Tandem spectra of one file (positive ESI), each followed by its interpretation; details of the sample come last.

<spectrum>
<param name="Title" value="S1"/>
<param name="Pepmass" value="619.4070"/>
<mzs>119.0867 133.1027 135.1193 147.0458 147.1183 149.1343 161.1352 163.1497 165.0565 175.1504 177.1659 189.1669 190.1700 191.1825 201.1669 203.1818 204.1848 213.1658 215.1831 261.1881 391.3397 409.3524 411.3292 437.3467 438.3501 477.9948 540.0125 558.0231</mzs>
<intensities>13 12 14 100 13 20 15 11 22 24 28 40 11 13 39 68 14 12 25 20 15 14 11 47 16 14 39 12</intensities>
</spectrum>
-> By mass alone: 163.1497 C12H19+, 149.1343 C11H17+, 147.1183 C11H15+, 133.1027 C10H13+, 119.0867 C9H11+. Formula: undetermined. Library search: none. Retention 441 s.

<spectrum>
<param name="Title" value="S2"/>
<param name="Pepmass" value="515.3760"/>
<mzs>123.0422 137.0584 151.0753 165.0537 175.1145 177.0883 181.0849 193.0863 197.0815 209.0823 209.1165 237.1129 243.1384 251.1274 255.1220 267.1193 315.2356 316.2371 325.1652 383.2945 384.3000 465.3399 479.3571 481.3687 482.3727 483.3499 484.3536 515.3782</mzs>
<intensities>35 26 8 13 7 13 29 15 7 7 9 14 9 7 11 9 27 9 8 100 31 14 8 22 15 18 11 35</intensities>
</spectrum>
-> Precursor loses CH4O to 483.3499. Formula: undetermined. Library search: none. Retention 473 s.

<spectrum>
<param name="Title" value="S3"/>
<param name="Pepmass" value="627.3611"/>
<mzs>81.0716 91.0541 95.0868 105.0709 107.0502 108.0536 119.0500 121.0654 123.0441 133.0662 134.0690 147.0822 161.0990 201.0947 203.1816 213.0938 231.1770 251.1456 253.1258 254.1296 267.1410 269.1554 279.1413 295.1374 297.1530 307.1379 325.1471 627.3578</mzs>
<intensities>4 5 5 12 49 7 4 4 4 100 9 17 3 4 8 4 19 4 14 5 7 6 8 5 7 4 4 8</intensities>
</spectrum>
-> By mass alone: 105.0709 C8H9+, 95.0868 C7H11+. Formula: undetermined. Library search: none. Retention 435 s.

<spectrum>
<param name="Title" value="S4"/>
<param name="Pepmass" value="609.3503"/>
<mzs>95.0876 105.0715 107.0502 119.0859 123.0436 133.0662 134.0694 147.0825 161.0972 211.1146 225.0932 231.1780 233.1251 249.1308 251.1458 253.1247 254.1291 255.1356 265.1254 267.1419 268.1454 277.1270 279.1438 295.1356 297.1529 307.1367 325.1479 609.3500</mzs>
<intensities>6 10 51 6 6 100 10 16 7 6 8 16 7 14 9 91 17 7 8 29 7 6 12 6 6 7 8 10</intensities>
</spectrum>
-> By mass alone: 119.0859 C9H11+, 105.0715 C8H9+. Formula: undetermined. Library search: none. Retention 438 s.

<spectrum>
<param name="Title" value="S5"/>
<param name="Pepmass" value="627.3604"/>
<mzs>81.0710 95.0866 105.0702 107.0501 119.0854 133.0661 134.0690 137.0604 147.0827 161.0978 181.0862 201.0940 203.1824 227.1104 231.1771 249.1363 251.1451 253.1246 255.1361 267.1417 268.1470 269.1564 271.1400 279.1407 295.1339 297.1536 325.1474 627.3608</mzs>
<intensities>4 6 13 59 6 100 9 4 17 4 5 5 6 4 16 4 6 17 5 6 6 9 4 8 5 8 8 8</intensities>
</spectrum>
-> By mass alone: 105.0702 C8H9+, 95.0866 C7H11+. Formula: undetermined. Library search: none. Retention 433 s.

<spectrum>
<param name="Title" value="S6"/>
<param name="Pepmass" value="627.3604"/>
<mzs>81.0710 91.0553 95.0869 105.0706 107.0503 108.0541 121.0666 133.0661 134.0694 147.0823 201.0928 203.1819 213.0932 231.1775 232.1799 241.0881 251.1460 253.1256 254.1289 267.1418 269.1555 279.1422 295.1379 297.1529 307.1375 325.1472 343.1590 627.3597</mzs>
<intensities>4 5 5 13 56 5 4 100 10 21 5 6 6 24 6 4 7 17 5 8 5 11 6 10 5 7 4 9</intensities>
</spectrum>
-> By mass alone: 107.0503 C7H7O+, 105.0706 C8H9+, 95.0869 C7H11+, 91.0553 C7H7+. Formula: undetermined. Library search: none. Retention 438 s.

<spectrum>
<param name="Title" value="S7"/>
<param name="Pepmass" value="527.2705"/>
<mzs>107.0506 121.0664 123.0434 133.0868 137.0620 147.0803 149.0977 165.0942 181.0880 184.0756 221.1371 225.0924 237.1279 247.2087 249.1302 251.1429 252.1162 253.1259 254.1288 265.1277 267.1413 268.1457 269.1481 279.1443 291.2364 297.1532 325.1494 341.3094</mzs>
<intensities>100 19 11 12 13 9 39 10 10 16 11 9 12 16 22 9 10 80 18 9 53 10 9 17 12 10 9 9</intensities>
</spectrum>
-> By mass alone: 149.0977 C10H13O+, 121.0664 C8H9O+, 107.0506 C7H7O+. Formula: undetermined. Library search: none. Retention 423 s.

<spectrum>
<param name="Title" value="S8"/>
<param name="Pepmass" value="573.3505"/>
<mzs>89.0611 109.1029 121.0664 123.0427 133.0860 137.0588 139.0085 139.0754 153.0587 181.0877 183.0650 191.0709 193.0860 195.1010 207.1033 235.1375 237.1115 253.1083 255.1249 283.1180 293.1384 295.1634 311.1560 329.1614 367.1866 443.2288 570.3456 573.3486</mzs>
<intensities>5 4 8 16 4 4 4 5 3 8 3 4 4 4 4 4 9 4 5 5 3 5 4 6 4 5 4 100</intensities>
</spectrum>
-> By mass alone: 121.0664 C8H9O+, 109.1029 C8H13+, 89.0611 C4H9O2+. Formula: undetermined. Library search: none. Retention 418 s.

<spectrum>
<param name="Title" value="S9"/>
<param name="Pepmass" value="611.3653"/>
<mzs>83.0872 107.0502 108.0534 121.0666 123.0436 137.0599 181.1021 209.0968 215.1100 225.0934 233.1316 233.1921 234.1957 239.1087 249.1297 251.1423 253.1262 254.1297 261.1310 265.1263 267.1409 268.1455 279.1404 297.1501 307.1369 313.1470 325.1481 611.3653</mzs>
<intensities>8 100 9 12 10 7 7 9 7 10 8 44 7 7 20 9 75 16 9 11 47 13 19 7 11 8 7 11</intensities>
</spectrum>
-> By mass alone: 121.0666 C8H9O+, 83.0872 C6H11+. Formula: undetermined. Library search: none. Retention 453 s.

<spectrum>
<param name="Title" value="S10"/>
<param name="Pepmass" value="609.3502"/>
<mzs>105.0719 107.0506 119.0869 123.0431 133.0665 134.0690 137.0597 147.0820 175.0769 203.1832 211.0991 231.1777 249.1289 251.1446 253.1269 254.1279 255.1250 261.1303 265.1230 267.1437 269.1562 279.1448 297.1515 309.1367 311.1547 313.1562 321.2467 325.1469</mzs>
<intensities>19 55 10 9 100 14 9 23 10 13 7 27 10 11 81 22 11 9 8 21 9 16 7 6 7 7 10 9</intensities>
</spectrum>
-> By mass alone: 119.0869 C9H11+, 107.0506 C7H7O+. Formula: undetermined. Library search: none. Retention 435 s.

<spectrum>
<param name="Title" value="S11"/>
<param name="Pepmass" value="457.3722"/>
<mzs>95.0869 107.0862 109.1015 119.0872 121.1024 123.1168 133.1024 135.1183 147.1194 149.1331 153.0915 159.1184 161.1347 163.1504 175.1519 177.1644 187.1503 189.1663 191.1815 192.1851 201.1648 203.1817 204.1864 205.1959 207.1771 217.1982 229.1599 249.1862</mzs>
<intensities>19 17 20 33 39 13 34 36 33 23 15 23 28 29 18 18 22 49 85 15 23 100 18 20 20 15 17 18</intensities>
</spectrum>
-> [M+H]+ of C30H48O3; a weak lead is Oleanolic acid, CC1(C)CCC2(C(=O)O)CCC3(C)C(=CCC4C5(C)CCC(O)C(C)(C)C5CCC43C)C2C1 or something close to it. Class: Prenol lipids. Retention 456 s.
Assigned peaks: 95.0869: C7H11+ | 107.0862: C8H11+ | 109.1015: C8H13+ | 119.0872: C9H11+ | 121.1024: C9H13+ | 123.1168: C9H15+ | 133.1024: C10H13+ | 135.1183: C10H15+ | 149.1331: C11H17+ | 153.0915: C9H13O2+ | 159.1184: C12H15+ | 177.1644: C13H21+ | 187.1503: C14H19+ | 191.1815: C14H23+ | 201.1648: C15H21+ | 203.1817: C15H23+ | 205.1959: C15H25+ | 229.1599: C16H21O+ | 249.1862: C16H25O2+
Chance of each structure for C30H48O3 [M+H]+: Oleanolic acid, CC1(C)CCC2(C(=O)O)CCC3(C)C(=CCC4C5(C)CCC(O)C(C)(C)C5CCC43C)C2C1 (0.20) | Ursolic acid, CC1CCC2(C(=O)O)CCC3(C)C(=CCC4C5(C)CCC(O)C(C)(C)C5CCC43C)C2C1C (0.12) | Katonic acid, CC1(C(=O)O)CCC2(C)CCC3(C)C(=CCC4C5(C)CCC(O)C(C)(C)C5CCC43C)C2C1 (0.07) | Ursolic acid (Malol), CC1CC(C(=O)O)C2CCC3(C)C(=CCC4C5(C)CCC(O)C(C)(C)C5CCC43C)C2C1C (0.05) | Oleanolic Acid (Caryophyllin), CC1(C)CC(C(=O)O)C2CCC3(C)C(=CCC4C5(C)CCC(O)C(C)(C)C5CCC43C)C2C1 (0.05) | none of these (0.51)

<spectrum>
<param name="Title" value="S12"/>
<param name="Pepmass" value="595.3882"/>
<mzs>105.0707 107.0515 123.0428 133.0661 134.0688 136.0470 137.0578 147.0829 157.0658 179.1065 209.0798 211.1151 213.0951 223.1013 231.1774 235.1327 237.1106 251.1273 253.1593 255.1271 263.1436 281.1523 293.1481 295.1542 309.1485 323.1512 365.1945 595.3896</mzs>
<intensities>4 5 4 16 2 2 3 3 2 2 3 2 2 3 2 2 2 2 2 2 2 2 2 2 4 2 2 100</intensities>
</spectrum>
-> By mass alone: 105.0707 C8H9+. Formula: undetermined. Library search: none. Retention 431 s.

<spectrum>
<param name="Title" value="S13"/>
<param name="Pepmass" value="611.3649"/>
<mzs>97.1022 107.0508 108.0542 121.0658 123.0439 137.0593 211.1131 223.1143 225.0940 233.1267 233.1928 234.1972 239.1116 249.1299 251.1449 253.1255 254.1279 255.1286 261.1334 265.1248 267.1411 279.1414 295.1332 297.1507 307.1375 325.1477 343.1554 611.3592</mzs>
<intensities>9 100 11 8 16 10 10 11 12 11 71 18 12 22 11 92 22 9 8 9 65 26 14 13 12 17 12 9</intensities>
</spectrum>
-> By mass alone: 107.0508 C7H7O+, 97.1022 C7H13+. Formula: undetermined. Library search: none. Retention 451 s.

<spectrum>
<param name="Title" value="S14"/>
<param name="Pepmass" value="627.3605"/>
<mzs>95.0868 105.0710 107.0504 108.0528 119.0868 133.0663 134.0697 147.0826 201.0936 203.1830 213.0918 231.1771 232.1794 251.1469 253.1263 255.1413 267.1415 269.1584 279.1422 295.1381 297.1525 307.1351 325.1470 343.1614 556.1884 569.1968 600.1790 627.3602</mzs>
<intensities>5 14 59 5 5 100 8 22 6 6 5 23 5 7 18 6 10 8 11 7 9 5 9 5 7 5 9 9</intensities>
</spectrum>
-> By mass alone: 119.0868 C9H11+, 107.0504 C7H7O+, 105.0710 C8H9+, 95.0868 C7H11+. Formula: undetermined. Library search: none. Retention 440 s.

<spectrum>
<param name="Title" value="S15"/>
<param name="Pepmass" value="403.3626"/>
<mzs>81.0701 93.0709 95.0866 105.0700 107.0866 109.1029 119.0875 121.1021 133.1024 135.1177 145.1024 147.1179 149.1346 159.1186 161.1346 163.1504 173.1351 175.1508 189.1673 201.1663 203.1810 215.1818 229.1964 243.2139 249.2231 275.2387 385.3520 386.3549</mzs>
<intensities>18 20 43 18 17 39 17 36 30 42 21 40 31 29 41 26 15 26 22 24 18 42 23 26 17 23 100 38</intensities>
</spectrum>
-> Precursor loses H2O to 385.3520. By mass alone: 159.1186 C12H15+, 147.1179 C11H15+, 145.1024 C11H13+, 135.1177 C10H15+, 133.1024 C10H13+, 121.1021 C9H13+, 109.1029 C8H13+, 107.0866 C8H11+, 105.0700 C8H9+, 95.0866 C7H11+, 93.0709 C7H9+, 81.0701 C6H9+. Formula: undetermined. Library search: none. Retention 430 s.

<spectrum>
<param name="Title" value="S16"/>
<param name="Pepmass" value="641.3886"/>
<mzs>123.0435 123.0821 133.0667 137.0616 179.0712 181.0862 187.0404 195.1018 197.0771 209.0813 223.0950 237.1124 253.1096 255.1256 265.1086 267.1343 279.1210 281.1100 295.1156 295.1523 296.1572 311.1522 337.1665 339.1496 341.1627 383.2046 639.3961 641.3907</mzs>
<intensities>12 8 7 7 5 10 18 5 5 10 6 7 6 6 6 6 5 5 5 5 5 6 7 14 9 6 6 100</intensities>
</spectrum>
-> By mass alone: 123.0821 C8H11O+. Formula: undetermined. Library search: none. Retention 442 s.

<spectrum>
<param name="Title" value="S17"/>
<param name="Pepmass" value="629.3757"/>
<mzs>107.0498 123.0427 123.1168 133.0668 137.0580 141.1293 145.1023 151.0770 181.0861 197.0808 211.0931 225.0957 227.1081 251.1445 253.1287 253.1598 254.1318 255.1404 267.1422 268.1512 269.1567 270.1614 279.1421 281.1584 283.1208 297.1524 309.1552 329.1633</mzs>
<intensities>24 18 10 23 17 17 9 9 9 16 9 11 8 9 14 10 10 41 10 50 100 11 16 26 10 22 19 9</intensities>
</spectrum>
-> By mass alone: 145.1023 C11H13+, 141.1293 C9H17O+. Formula: undetermined. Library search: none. Retention 427 s.

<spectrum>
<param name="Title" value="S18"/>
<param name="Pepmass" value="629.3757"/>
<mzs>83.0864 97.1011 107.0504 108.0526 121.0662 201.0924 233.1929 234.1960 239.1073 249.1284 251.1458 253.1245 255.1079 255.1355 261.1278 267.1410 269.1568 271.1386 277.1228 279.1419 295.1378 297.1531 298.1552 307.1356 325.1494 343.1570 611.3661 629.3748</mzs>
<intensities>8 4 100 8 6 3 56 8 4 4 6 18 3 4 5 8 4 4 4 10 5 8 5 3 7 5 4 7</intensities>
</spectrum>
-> By mass alone: 121.0662 C8H9O+, 107.0504 C7H7O+, 83.0864 C6H11+. Formula: undetermined. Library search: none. Retention 451 s.

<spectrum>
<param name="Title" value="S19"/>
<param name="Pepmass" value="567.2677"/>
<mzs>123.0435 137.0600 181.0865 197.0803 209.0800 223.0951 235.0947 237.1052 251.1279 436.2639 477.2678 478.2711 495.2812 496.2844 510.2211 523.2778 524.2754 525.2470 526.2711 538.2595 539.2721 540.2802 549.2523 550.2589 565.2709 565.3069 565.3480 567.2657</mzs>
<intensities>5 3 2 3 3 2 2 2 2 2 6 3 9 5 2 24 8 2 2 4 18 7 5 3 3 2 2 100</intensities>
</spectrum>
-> Precursor loses CO to 539.2721, CO2 to 523.2778. Formula: undetermined. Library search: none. Retention 468 s.

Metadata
Sample origin: Ceratotherium simum simum
Acquired on: maXis
Preparation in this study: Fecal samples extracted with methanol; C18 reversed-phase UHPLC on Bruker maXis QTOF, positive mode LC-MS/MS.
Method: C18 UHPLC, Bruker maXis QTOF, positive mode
Extract: methanol
Material: feces
Title: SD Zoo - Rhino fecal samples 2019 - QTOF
Tags: rhino, transition, fecal metabolome
Accession: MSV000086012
